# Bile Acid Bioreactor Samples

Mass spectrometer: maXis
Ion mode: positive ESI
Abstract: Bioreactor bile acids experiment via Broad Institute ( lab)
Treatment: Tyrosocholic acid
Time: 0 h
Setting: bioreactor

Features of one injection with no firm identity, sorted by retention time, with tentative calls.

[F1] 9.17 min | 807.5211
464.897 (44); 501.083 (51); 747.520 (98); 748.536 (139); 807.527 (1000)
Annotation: The ion is C40H80KO13+. This ion alone may not settle the call.

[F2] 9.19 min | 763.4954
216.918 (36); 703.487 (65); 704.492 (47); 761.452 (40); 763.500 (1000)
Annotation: Tentative composition C38H76KO12+. This ion alone may not settle the call.

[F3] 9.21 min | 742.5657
133.086 (42) C6H13O3+; 177.110 (42); 311.294 (1000) C20H39O2+; 312.296 (202)
Annotation: [M+NH4]+ of C38H76O12; a weak lead is CCCCCCCCCCCCCCCCCC(=O)OCCOCCOCCOCCOCCOCCOCCOCCOCCOCCO or something close to it. Class: Fatty Acyls. Confidence 0.69.
Chance of each structure for C38H76O12 [M+NH4]+: CCCCCCCCCCCCCCCCCC(=O)OCCOCCOCCOCCOCCOCCOCCOCCOCCOCCO 0.69; other 0.31

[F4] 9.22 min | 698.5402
311.294 (1000) C20H39O2+; 312.298 (223)
Annotation: Likely CCCCCCCCCCCCCCCCCC(=O)OCCOCCOCCOCCOCCOCCOCCOCCOCCO or a close isomer (C36H72O11, [M+NH4]+). Class: Fatty Acyls. Confidence 0.73.
Chance of each structure for C36H72O11 [M+NH4]+: CCCCCCCCCCCCCCCCCC(=O)OCCOCCOCCOCCOCCOCCOCCOCCOCCO 0.73; other 0.27

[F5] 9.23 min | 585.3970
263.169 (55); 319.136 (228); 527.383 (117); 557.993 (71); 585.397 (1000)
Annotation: The ion is C30H58NaO9+. This scan alone may not settle the call.

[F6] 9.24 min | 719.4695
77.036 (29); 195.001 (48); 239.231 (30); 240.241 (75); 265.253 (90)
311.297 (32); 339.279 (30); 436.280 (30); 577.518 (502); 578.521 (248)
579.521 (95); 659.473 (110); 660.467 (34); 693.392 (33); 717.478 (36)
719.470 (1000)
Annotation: Tentative composition C36H72KO11+. This ion alone may not settle the call.

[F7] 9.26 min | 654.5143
311.295 (1000) C20H39O2+; 312.298 (172)
Annotation: Likely CCCCCCCCCCCCCCCCCC(=O)OCCOCCOCCOCCOCCOCCOCCOCCO or a close isomer (C34H68O10, [M+NH4]+). Class: Fatty Acyls. Confidence 0.74.
Chance of each structure for C34H68O10 [M+NH4]+: CCCCCCCCCCCCCCCCCC(=O)OCCOCCOCCOCCOCCOCCOCCOCCO 0.74; other 0.26

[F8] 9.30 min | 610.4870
311.294 (1000) C20H39O2+; 312.299 (265)
Annotation: [M+NH4]+ of C32H64O9; a weak lead is CCCCCCCCCCCCCCCCCC(=O)OCCOCCOCCOCCOCCOCCOCCO or something close to it. Class: Fatty Acyls. Confidence 0.58.
Chance of each structure for C32H64O9 [M+NH4]+: CCCCCCCCCCCCCCCCCC(=O)OCCOCCOCCOCCOCCOCCOCCO 0.58; other 0.42
